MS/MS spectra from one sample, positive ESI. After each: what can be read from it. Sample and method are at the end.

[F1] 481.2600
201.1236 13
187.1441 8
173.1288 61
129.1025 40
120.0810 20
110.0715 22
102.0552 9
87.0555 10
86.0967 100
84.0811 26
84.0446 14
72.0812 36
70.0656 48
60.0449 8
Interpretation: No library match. Ranked ion formulas (unconfirmed): C30H33N4O2+ 0.09. Small ions: 173.1288 C8H17N2O2+, 120.0810 C8H10N+, 110.0715 C5H8N3+, 102.0552 C4H8NO2+, 87.0555 C3H7N2O+, 86.0967 C5H12N+, 84.0811 C5H10N+, 84.0446 C4H6NO+, 72.0812 C4H10N+, 70.0656 C4H8N+, 60.0449 C2H6NO+. Possible markers: 120.0810 (phenylalanine immonium), 110.0715 (histidine immonium), 86.0967 (leucine or isoleucine immonium). tR 2.6 min.

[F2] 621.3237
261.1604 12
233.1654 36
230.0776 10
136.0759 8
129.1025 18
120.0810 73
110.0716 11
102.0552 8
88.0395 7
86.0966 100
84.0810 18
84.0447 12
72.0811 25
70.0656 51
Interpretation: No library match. Formula: undetermined. Small ions: 136.0759 C8H10NO+, 120.0810 C8H10N+, 110.0716 C5H8N3+, 102.0552 C4H8NO2+, 88.0395 C3H6NO2+, 86.0966 C5H12N+, 84.0810 C5H10N+, 84.0447 C4H6NO+, 72.0811 C4H10N+, 70.0656 C4H8N+. Possible markers: 120.0810 (phenylalanine immonium), 86.0966 (leucine or isoleucine immonium), 84.0810 (lysine or pipecolate immonium). tR 3.0 min.

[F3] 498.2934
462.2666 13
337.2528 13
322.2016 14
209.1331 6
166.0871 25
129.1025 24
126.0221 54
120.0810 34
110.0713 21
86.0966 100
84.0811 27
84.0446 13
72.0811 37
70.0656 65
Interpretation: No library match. Formula: undetermined. Small ions: 166.0871 C9H12NO2+, 120.0810 C8H10N+, 110.0713 C5H8N3+, 86.0966 C5H12N+, 84.0811 C5H10N+, 84.0446 C4H6NO+, 72.0811 C4H10N+, 70.0656 C4H8N+. Possible markers: 120.0810 (phenylalanine immonium), 110.0713 (histidine immonium), 86.0966 (leucine or isoleucine immonium). tR 3.6 min.

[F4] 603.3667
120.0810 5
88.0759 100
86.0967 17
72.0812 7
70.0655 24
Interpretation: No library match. Ranked ion formulas (unconfirmed): C30H55N2O8S+ 0.33. Small ions: 88.0759 C4H10NO+, 86.0967 C5H12N+, 72.0812 C4H10N+, 70.0655 C4H8N+. Possible markers: 86.0967 (leucine or isoleucine immonium), 70.0655 (proline immonium). tR 3.7 min.

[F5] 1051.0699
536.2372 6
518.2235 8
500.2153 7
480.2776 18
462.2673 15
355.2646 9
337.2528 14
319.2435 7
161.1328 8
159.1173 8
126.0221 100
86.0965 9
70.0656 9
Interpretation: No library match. Formula: undetermined. Small ions: 161.1328 C12H17+, 159.1173 C12H15+, 86.0965 C5H12N+, 70.0656 C4H8N+. tR 3.7 min.

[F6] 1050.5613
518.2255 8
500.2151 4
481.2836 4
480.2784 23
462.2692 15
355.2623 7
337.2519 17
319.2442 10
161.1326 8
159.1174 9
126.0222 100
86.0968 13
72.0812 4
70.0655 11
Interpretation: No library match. Formula: undetermined. Small ions: 161.1326 C12H17+, 159.1174 C12H15+, 86.0968 C5H12N+, 70.0655 C4H8N+. tR 3.8 min.

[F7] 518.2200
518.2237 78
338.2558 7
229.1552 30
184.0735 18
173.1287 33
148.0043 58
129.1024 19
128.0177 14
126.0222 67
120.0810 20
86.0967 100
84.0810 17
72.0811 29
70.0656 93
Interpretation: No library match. Formula: undetermined. Small ions: 120.0810 C8H10N+, 86.0967 C5H12N+, 84.0810 C5H10N+, 72.0811 C4H10N+, 70.0656 C4H8N+. Possible markers: 120.0810 (phenylalanine immonium), 84.0810 (lysine or pipecolate immonium), 70.0656 (proline immonium). tR 3.8 min.

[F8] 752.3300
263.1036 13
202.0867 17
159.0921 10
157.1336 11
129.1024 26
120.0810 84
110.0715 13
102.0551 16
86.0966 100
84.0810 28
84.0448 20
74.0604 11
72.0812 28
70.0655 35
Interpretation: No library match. Ranked ion formulas (unconfirmed): C28H54N3O20+ 0.67. Assuming C28H54N3O20+: peaks explained: 263.1036 C13H15N2O4+, 202.0867 C12H12NO2+, 159.0921 C10H11N2+, 157.1336 C8H17N2O+, 120.0810 C8H10N+, 110.0715 C5H8N3+, 102.0551 C4H8NO2+, 86.0966 C5H12N+, 84.0810 C5H10N+, 84.0448 C4H6NO+, 74.0604 C3H8NO+, 72.0812 C4H10N+, 70.0655 C4H8N+. tR 4.0 min.

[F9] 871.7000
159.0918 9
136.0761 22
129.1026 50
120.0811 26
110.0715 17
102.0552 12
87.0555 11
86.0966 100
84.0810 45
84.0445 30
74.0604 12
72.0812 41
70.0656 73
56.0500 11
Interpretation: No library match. Formula: undetermined. Small ions: 159.0918 C10H11N2+, 136.0761 C8H10NO+, 120.0811 C8H10N+, 110.0715 C5H8N3+, 102.0552 C4H8NO2+, 87.0555 C3H7N2O+, 86.0966 C5H12N+, 84.0810 C5H10N+, 84.0445 C4H6NO+, 74.0604 C3H8NO+, 72.0812 C4H10N+, 70.0656 C4H8N+, 56.0500 C3H6N+. Possible markers: 136.0761 (tyrosine immonium), 120.0811 (phenylalanine immonium), 110.0715 (histidine immonium). tR 4.5 min.

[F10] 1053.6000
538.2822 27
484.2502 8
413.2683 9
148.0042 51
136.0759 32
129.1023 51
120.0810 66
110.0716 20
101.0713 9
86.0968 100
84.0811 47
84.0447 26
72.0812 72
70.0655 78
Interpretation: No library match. Formula: undetermined. Small ions: 136.0759 C8H10NO+, 120.0810 C8H10N+, 110.0716 C5H8N3+, 101.0713 C4H9N2O+, 86.0968 C5H12N+, 84.0811 C5H10N+, 84.0447 C4H6NO+, 72.0812 C4H10N+, 70.0655 C4H8N+. Possible markers: 136.0759 (tyrosine immonium), 120.0810 (phenylalanine immonium), 110.0716 (histidine immonium). tR 4.5 min.

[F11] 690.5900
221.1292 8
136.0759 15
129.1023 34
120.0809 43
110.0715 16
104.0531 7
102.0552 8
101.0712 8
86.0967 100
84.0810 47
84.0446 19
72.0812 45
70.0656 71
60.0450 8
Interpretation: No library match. Ranked ion formulas (unconfirmed): C40H76N5O4+ 0.13. Small ions: 136.0759 C8H10NO+, 120.0809 C8H10N+, 110.0715 C5H8N3+, 102.0552 C4H8NO2+, 101.0712 C4H9N2O+, 86.0967 C5H12N+, 84.0810 C5H10N+, 84.0446 C4H6NO+, 72.0812 C4H10N+, 70.0656 C4H8N+, 60.0450 C2H6NO+. Possible markers: 136.0759 (tyrosine immonium), 120.0809 (phenylalanine immonium), 110.0715 (histidine immonium). tR 4.6 min.

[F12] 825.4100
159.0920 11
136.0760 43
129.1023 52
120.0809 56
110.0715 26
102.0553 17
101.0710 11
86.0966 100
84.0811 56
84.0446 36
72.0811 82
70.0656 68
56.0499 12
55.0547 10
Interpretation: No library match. Formula: undetermined. Small ions: 159.0920 C10H11N2+, 136.0760 C8H10NO+, 120.0809 C8H10N+, 110.0715 C5H8N3+, 102.0553 C4H8NO2+, 101.0710 C4H9N2O+, 86.0966 C5H12N+, 84.0811 C5H10N+, 84.0446 C4H6NO+, 72.0811 C4H10N+, 70.0656 C4H8N+, 56.0499 C3H6N+, 55.0547 C4H7+. Possible markers: 136.0760 (tyrosine immonium), 120.0809 (phenylalanine immonium), 110.0715 (histidine immonium). tR 4.7 min.

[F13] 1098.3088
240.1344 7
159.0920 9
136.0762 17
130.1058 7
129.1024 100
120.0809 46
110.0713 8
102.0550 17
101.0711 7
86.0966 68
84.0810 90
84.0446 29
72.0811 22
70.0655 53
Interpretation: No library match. Formula: undetermined. Small ions: 159.0920 C10H11N2+, 136.0762 C8H10NO+, 120.0809 C8H10N+, 110.0713 C5H8N3+, 102.0550 C4H8NO2+, 101.0711 C4H9N2O+, 86.0966 C5H12N+, 84.0810 C5H10N+, 84.0446 C4H6NO+, 72.0811 C4H10N+, 70.0655 C4H8N+. Possible markers: 136.0762 (tyrosine immonium), 120.0809 (phenylalanine immonium), 86.0966 (leucine or isoleucine immonium). tR 4.7 min.

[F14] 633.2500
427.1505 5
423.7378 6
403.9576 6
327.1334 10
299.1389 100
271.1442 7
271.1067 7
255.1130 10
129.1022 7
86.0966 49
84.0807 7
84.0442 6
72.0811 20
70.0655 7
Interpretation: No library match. Ranked ion formulas (unconfirmed): C27H41N2O15+ 0.18. Small ions: 86.0966 C5H12N+, 84.0807 C5H10N+, 84.0442 C4H6NO+, 72.0811 C4H10N+, 70.0655 C4H8N+. Possible markers: 86.0966 (leucine or isoleucine immonium). tR 5.0 min.

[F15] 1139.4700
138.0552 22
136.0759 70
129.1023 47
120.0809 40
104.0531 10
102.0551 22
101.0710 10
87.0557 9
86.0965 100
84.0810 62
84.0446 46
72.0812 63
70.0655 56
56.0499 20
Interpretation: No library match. Formula: undetermined. Small ions: 138.0552 C7H8NO2+, 136.0759 C8H10NO+, 120.0809 C8H10N+, 102.0551 C4H8NO2+, 101.0710 C4H9N2O+, 87.0557 C3H7N2O+, 86.0965 C5H12N+, 84.0810 C5H10N+, 84.0446 C4H6NO+, 72.0812 C4H10N+, 70.0655 C4H8N+, 56.0499 C3H6N+. Possible markers: 136.0759 (tyrosine immonium), 120.0809 (phenylalanine immonium), 86.0965 (leucine or isoleucine immonium). tR 5.0 min.

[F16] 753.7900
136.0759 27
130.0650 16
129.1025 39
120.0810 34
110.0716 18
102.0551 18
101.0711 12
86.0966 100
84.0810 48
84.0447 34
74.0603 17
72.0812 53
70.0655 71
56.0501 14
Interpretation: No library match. Formula: undetermined. Small ions: 136.0759 C8H10NO+, 130.0650 C9H8N+, 120.0810 C8H10N+, 110.0716 C5H8N3+, 102.0551 C4H8NO2+, 101.0711 C4H9N2O+, 86.0966 C5H12N+, 84.0810 C5H10N+, 84.0447 C4H6NO+, 74.0603 C3H8NO+, 72.0812 C4H10N+, 70.0655 C4H8N+, 56.0501 C3H6N+. Possible markers: 136.0759 (tyrosine immonium), 130.0650 (indole methylene), 120.0810 (phenylalanine immonium). tR 5.0 min.

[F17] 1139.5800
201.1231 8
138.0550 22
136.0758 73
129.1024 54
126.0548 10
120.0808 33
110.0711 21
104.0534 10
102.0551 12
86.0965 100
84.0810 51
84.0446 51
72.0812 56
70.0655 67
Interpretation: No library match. Formula: undetermined. Small ions: 138.0550 C7H8NO2+, 136.0758 C8H10NO+, 120.0808 C8H10N+, 110.0711 C5H8N3+, 102.0551 C4H8NO2+, 86.0965 C5H12N+, 84.0810 C5H10N+, 84.0446 C4H6NO+, 72.0812 C4H10N+, 70.0655 C4H8N+. Possible markers: 136.0758 (tyrosine immonium), 120.0808 (phenylalanine immonium), 110.0711 (histidine immonium). tR 5.1 min.

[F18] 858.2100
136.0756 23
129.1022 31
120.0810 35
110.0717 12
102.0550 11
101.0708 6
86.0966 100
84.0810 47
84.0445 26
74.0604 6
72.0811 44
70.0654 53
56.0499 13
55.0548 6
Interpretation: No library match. Formula: undetermined. Small ions: 120.0810 C8H10N+, 102.0550 C4H8NO2+, 101.0708 C4H9N2O+, 86.0966 C5H12N+, 84.0810 C5H10N+, 84.0445 C4H6NO+, 74.0604 C3H8NO+, 72.0811 C4H10N+, 70.0654 C4H8N+, 56.0499 C3H6N+, 55.0548 C4H7+. Possible markers: 120.0810 (phenylalanine immonium), 86.0966 (leucine or isoleucine immonium), 84.0810 (lysine or pipecolate immonium). tR 5.3 min.

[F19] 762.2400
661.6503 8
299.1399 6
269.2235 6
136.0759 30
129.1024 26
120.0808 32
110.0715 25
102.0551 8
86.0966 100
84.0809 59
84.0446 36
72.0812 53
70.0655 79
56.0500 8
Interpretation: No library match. Formula: undetermined. Small ions: 136.0759 C8H10NO+, 120.0808 C8H10N+, 110.0715 C5H8N3+, 102.0551 C4H8NO2+, 86.0966 C5H12N+, 84.0809 C5H10N+, 84.0446 C4H6NO+, 72.0812 C4H10N+, 70.0655 C4H8N+, 56.0500 C3H6N+. Possible markers: 136.0759 (tyrosine immonium), 120.0808 (phenylalanine immonium), 110.0715 (histidine immonium). tR 5.3 min.

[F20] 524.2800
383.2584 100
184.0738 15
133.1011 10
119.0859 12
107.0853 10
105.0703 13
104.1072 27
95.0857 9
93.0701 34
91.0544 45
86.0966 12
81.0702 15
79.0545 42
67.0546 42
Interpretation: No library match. Ranked ion formulas (unconfirmed): C34H38NO4+ 0.57. Assuming C34H38NO4+: fragment formulas: 133.1011 C10H13+, 119.0859 C9H11+, 107.0853 C8H11+, 105.0703 C8H9+, 104.1072 C5H14NO+, 95.0857 C7H11+, 93.0701 C7H9+, 91.0544 C7H7+, 86.0966 C5H12N+, 81.0702 C6H9+, 79.0545 C6H7+, 67.0546 C5H7+. tR 5.7 min.

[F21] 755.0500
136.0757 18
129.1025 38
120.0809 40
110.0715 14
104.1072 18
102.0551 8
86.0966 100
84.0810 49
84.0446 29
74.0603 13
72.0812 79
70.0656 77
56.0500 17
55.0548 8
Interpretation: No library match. Formula: undetermined. Small ions: 120.0809 C8H10N+, 110.0715 C5H8N3+, 104.1072 C5H14NO+, 102.0551 C4H8NO2+, 86.0966 C5H12N+, 84.0810 C5H10N+, 84.0446 C4H6NO+, 74.0603 C3H8NO+, 72.0812 C4H10N+, 70.0656 C4H8N+, 56.0500 C3H6N+, 55.0548 C4H7+. Possible markers: 120.0809 (phenylalanine immonium), 104.1072 (choline), 86.0966 (leucine or isoleucine immonium). tR 5.8 min.

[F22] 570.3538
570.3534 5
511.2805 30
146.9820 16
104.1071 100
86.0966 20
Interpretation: Tentatively the lipid LPC 20:2 (C28H54NO7P, [M+Na]+). tR 6.8 min.
Peak assignments: 570.3534 precursor | 511.2805 C25H45NaO7P+ loss of C3H9N | 146.9820 C2H5NaO4P+ | 104.1071 C5H14NO+ | 86.0966 C5H12N+

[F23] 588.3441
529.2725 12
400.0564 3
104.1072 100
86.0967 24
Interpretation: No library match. Ranked ion formulas (unconfirmed): C33H51NO6P+ 0.23. Precursor loses C3H9N to 529.2725. Small ions: 104.1072 C5H14NO+, 86.0967 C5H12N+. Possible markers: 104.1072 (choline), 86.0967 (leucine or isoleucine immonium). tR 7.0 min.

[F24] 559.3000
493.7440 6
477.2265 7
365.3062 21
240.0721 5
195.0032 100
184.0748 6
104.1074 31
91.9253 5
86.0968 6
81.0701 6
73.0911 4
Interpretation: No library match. Formula: undetermined. Small ions: 104.1074 C5H14NO+, 86.0968 C5H12N+, 81.0701 C6H9+. Possible markers: 104.1074 (choline). tR 7.0 min.

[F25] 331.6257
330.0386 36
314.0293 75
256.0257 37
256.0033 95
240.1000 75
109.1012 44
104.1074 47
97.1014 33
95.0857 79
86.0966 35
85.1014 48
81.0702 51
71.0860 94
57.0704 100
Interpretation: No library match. Formula: undetermined. Small ions: 109.1012 C8H13+, 104.1074 C5H14NO+, 97.1014 C7H13+, 95.0857 C7H11+, 86.0966 C5H12N+, 85.1014 C6H13+, 81.0702 C6H9+, 71.0860 C5H11+, 57.0704 C4H9+. Possible markers: 104.1074 (choline). tR 7.1 min.

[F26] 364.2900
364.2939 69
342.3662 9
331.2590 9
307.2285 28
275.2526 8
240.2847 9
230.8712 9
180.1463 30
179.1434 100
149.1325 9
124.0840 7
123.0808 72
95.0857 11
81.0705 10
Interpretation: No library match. Formula: undetermined. Small ions: 149.1325 C11H17+, 123.0808 C8H11O+, 95.0857 C7H11+, 81.0705 C6H9+. tR 8.0 min.

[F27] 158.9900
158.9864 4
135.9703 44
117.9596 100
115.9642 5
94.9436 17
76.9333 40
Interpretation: Likely inorganic or metal-containing ion. tR 8.2 min.

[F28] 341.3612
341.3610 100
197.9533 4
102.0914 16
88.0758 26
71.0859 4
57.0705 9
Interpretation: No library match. Formula: undetermined. Small ions: 102.0914 C5H12NO+, 88.0758 C4H10NO+, 71.0859 C5H11+, 57.0705 C4H9+. tR 9.5 min.

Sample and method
Source: Mus musculus
Acquired on: Q Exactive
Study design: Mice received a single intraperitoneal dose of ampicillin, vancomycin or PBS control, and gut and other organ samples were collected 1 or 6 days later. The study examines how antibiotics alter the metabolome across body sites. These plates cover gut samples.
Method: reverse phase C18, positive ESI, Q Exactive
Extract: methanol-water (1:1)
Data set: ABX 3D Mouse Plates 1-16
